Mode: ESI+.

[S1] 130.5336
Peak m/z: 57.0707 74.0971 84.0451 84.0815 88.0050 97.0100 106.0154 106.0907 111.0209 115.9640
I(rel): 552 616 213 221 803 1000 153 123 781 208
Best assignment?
Unassigned. It comes off at 854 s.

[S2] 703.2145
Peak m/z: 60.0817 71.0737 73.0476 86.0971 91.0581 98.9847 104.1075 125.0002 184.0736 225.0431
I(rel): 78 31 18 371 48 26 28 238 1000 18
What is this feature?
Unassigned. It comes off at 855 s.

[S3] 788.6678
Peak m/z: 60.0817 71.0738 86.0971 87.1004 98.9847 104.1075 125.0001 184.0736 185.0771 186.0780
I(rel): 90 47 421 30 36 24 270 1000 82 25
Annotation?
No confident match or formula. It comes off at 855 s.

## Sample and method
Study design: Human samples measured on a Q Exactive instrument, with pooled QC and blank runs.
Method: Q Exactive
Run type: blank
Data set: data grenoble-08-06-2020-blabla
MassIVE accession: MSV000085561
